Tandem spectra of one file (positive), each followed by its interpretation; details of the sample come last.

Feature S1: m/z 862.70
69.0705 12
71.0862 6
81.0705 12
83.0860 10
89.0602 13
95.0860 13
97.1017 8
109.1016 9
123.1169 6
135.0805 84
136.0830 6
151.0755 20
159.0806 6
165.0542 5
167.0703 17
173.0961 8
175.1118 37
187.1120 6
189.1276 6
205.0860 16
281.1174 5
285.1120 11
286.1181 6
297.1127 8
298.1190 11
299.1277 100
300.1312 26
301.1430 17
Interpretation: Low-mass fragments fit 135.0805 C9H11O+, 123.1169 C9H15+, 109.1016 C8H13+, 97.1017 C7H13+, 95.0860 C7H11+, 89.0602 C4H9O2+, 83.0860 C6H11+, 81.0705 C6H9+, 69.0705 C5H9+. Formula: undetermined. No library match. Eluted at 529 s.

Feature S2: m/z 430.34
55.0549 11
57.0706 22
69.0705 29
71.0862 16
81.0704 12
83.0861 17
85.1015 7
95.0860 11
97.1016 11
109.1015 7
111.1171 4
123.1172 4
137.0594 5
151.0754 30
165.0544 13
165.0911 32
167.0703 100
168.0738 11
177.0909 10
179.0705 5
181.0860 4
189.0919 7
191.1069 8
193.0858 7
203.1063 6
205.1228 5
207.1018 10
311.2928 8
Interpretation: Best ion formula, uncertain: C28H45O3+. The selected precursor is its M+1 isotope peak. Eluted at 530 s.

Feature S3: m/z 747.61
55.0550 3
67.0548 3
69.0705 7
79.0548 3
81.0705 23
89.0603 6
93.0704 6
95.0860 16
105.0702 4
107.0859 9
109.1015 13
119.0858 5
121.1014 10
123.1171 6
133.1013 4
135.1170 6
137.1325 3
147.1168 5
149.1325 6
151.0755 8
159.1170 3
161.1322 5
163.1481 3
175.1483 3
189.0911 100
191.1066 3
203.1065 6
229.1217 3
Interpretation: Low-mass fragments fit 149.1325 C11H17+, 147.1168 C11H15+, 135.1170 C10H15+, 123.1171 C9H15+, 121.1014 C9H13+, 119.0858 C9H11+, 109.1015 C8H13+, 107.0859 C8H11+, 95.0860 C7H11+, 93.0704 C7H9+, 89.0603 C4H9O2+, 81.0705 C6H9+. Formula: undetermined. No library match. Eluted at 530 s.

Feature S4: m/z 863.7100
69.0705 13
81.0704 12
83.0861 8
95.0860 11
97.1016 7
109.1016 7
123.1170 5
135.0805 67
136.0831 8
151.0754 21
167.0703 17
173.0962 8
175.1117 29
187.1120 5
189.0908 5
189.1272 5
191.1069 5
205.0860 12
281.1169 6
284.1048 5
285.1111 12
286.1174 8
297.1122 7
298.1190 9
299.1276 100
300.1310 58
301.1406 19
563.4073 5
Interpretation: Low-mass fragments fit 135.0805 C9H11O+, 109.1016 C8H13+, 97.1016 C7H13+, 95.0860 C7H11+, 83.0861 C6H11+, 81.0704 C6H9+, 69.0705 C5H9+. Formula: undetermined. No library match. Eluted at 534 s.

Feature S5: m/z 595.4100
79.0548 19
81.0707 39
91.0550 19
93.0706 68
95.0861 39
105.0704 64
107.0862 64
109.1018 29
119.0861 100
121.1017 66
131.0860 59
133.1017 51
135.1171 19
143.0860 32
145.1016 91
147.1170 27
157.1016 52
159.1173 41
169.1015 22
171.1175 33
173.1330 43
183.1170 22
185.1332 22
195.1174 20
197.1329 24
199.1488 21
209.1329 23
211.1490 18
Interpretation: Low-mass fragments fit 173.1330 C13H17+, 171.1175 C13H15+, 169.1015 C13H13+, 159.1173 C12H15+, 157.1016 C12H13+, 147.1170 C11H15+, 145.1016 C11H13+, 143.0860 C11H11+, 135.1171 C10H15+, 133.1017 C10H13+, 131.0860 C10H11+, 121.1017 C9H13+, 119.0861 C9H11+, 109.1018 C8H13+, 107.0862 C8H11+, 105.0704 C8H9+, 95.0861 C7H11+, 93.0706 C7H9+, 79.0548 C6H7+. Formula: undetermined. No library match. Eluted at 540 s.

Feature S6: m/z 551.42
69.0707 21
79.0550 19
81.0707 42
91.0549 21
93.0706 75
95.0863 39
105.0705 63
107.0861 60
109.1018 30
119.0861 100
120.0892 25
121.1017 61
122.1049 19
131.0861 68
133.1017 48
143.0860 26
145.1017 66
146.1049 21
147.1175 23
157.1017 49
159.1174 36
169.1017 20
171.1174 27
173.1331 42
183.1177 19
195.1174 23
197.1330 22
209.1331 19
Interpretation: Low-mass fragments fit 173.1331 C13H17+, 171.1174 C13H15+, 169.1017 C13H13+, 159.1174 C12H15+, 157.1017 C12H13+, 147.1175 C11H15+, 145.1017 C11H13+, 143.0860 C11H11+, 133.1017 C10H13+, 131.0861 C10H11+, 121.1017 C9H13+, 119.0861 C9H11+, 109.1018 C8H13+, 107.0861 C8H11+, 105.0705 C8H9+. Formula: undetermined. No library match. Eluted at 540 s.

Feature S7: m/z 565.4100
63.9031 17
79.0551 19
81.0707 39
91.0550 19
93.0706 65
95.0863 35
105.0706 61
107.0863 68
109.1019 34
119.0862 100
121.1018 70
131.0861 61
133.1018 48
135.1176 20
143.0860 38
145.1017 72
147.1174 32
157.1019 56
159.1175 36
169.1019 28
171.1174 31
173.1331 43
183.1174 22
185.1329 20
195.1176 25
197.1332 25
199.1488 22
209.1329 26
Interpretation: Low-mass fragments fit 173.1331 C13H17+, 171.1174 C13H15+, 169.1019 C13H13+, 159.1175 C12H15+, 157.1019 C12H13+, 147.1174 C11H15+, 145.1017 C11H13+, 143.0860 C11H11+, 135.1176 C10H15+, 133.1018 C10H13+, 131.0861 C10H11+, 121.1018 C9H13+, 119.0862 C9H11+, 109.1019 C8H13+, 107.0863 C8H11+. Formula: undetermined. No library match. Eluted at 541 s.

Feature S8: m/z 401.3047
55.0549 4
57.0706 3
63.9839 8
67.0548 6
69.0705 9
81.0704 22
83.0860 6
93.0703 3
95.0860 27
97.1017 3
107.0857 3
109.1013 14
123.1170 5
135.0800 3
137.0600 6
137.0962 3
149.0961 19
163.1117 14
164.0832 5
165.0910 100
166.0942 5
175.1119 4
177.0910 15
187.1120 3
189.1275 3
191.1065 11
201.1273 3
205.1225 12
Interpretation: Low-mass fragments fit 163.1117 C11H15O+, 149.0961 C10H13O+, 137.0600 C8H9O2+, 123.1170 C9H15+, 109.1013 C8H13+, 95.0860 C7H11+, 83.0860 C6H11+, 81.0704 C6H9+, 67.0548 C5H7+. Formula: undetermined. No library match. Eluted at 548 s.

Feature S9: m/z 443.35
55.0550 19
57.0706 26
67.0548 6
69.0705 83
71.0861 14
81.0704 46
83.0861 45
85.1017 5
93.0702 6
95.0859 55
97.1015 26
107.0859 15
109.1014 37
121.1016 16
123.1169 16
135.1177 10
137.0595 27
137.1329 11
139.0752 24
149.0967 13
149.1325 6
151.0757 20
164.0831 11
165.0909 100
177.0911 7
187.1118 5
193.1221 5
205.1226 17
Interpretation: Low-mass fragments fit 151.0757 C9H11O2+, 149.1325 C11H17+, 149.0967 C10H13O+, 137.1329 C10H17+, 123.1169 C9H15+, 121.1016 C9H13+, 109.1014 C8H13+, 107.0859 C8H11+, 97.1015 C7H13+, 95.0859 C7H11+, 93.0702 C7H9+, 83.0861 C6H11+, 81.0704 C6H9+, 71.0861 C5H11+, 67.0548 C5H7+. Formula: undetermined. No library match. Eluted at 548 s.

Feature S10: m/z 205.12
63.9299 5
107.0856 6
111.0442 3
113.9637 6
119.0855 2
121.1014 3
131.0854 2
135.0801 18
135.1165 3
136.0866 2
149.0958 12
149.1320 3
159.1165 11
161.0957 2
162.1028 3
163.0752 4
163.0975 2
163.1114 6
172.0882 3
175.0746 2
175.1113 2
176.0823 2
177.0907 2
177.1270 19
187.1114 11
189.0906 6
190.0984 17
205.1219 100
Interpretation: Low-mass fragments fit 162.1028 C9H12N3+, 131.0854 C10H11+, 121.1014 C9H13+, 111.0442 C6H7O2+, 107.0856 C8H11+. Formula: undetermined. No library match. Eluted at 575 s.

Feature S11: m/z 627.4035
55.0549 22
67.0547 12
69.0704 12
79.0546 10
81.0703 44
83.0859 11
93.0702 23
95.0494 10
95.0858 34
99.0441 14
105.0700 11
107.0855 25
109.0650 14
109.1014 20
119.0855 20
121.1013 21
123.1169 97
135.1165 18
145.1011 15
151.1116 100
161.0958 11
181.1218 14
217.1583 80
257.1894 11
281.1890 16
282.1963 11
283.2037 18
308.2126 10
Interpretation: Low-mass fragments fit 151.1116 C10H15O+, 145.1011 C11H13+, 123.1169 C9H15+, 121.1013 C9H13+, 119.0855 C9H11+, 109.1014 C8H13+, 109.0650 C7H9O+, 107.0855 C8H11+, 105.0700 C8H9+, 99.0441 C5H7O2+, 95.0858 C7H11+, 95.0494 C6H7O+, 93.0702 C7H9+, 83.0859 C6H11+, 81.0703 C6H9+, 79.0546 C6H7+, 69.0704 C5H9+, 67.0547 C5H7+. Formula: undetermined. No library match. Eluted at 578 s.

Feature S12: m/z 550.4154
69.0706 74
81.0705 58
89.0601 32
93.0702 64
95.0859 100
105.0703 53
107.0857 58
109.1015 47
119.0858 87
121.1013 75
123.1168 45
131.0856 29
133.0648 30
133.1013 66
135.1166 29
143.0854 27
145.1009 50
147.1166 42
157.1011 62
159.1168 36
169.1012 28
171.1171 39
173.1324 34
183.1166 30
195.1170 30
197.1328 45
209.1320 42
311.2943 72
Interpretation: Low-mass fragments fit 173.1324 C13H17+, 171.1171 C13H15+, 169.1012 C13H13+, 159.1168 C12H15+, 157.1011 C12H13+, 147.1166 C11H15+, 145.1009 C11H13+, 143.0854 C11H11+, 135.1166 C10H15+, 133.1013 C10H13+, 131.0856 C10H11+, 123.1168 C9H15+, 121.1013 C9H13+, 119.0858 C9H11+, 109.1015 C8H13+, 107.0857 C8H11+, 105.0703 C8H9+, 95.0859 C7H11+, 93.0702 C7H9+, 89.0601 C4H9O2+, 81.0705 C6H9+. Commonly read as 89.0601 (polyethylene glycol unit), though other structures fit. Formula: undetermined. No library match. Eluted at 584 s.

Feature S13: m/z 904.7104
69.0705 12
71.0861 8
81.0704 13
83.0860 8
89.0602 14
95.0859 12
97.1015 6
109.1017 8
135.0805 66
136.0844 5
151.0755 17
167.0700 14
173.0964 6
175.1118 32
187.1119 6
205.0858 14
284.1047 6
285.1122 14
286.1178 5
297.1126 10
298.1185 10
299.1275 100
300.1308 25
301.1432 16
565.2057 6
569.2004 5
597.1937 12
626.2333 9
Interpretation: Low-mass fragments fit 135.0805 C9H11O+, 109.1017 C8H13+, 97.1015 C7H13+, 95.0859 C7H11+, 89.0602 C4H9O2+, 83.0860 C6H11+, 81.0704 C6H9+, 71.0861 C5H11+, 69.0705 C5H9+. Formula: undetermined. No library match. Eluted at 606 s.

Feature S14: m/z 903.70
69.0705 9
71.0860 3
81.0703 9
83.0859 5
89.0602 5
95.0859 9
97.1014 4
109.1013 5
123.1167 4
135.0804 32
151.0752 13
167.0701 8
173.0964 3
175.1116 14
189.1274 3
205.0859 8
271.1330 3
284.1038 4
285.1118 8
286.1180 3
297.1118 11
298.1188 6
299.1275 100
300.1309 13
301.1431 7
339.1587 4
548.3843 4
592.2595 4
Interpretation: Low-mass fragments fit 135.0804 C9H11O+, 109.1013 C8H13+, 95.0859 C7H11+, 89.0602 C4H9O2+, 81.0703 C6H9+, 69.0705 C5H9+. Formula: undetermined. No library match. Eluted at 607 s.

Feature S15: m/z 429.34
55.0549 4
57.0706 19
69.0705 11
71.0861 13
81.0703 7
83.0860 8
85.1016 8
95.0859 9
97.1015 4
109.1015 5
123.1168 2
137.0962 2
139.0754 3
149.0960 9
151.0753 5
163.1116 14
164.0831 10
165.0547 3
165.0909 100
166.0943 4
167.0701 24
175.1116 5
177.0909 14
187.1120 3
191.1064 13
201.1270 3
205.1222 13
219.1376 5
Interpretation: Low-mass fragments fit 163.1116 C11H15O+, 149.0960 C10H13O+, 95.0859 C7H11+, 85.1016 C6H13+, 83.0860 C6H11+, 81.0703 C6H9+, 71.0861 C5H11+, 69.0705 C5H9+. Formula: undetermined. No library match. Eluted at 608 s.

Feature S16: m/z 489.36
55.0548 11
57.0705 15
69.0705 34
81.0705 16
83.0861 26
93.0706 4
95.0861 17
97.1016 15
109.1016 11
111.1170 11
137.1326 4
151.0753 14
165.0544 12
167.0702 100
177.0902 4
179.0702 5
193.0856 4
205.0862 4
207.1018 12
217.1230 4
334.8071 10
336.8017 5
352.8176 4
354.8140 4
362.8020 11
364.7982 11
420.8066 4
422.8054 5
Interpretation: Low-mass fragments fit 111.1170 C8H15+, 109.1016 C8H13+, 97.1016 C7H13+, 95.0861 C7H11+, 83.0861 C6H11+, 81.0705 C6H9+, 55.0548 C4H7+. Formula: undetermined. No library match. Eluted at 612 s.

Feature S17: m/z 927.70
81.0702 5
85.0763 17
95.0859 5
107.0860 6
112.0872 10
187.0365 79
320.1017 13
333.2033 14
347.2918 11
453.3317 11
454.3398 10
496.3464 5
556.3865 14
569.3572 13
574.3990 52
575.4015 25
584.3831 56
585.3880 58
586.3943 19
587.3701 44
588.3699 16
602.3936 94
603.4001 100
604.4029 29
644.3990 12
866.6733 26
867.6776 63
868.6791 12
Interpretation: Low-mass fragments fit 112.0872 C5H10N3+, 107.0860 C8H11+, 95.0859 C7H11+, 85.0763 C4H9N2+, 81.0702 C6H9+. Formula: undetermined. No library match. Eluted at 615 s.

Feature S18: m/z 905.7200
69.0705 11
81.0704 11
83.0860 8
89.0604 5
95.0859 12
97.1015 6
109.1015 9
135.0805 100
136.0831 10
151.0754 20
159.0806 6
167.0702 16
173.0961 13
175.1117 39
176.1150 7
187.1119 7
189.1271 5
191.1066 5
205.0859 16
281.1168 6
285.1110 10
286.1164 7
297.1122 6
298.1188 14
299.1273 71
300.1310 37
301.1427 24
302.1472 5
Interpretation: Low-mass fragments fit 135.0805 C9H11O+, 109.1015 C8H13+, 97.1015 C7H13+, 95.0859 C7H11+, 83.0860 C6H11+, 81.0704 C6H9+, 69.0705 C5H9+. Formula: undetermined. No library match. Eluted at 618 s.

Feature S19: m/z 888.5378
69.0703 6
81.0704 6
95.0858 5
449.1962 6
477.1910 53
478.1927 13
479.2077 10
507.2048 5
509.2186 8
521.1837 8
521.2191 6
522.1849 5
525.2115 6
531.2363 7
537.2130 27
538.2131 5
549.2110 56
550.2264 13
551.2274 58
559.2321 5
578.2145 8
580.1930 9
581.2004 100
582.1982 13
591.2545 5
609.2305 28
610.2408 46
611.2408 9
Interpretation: Low-mass fragments fit 95.0858 C7H11+, 81.0704 C6H9+, 69.0703 C5H9+. Formula: undetermined. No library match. Eluted at 620 s.

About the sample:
Organism or sample type: Euphorbiaceae
Mass spectrometer: Q-Exactive Plus
Preparation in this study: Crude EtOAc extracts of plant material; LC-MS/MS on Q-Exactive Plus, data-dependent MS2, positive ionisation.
Method: Q-Exactive Plus, ddMS2, positive mode
Setting: New Caledonia
Material: plant crude extract
Extract: ethyl acetate
Project: New Caledonian Euphorbiaceae part2
Repository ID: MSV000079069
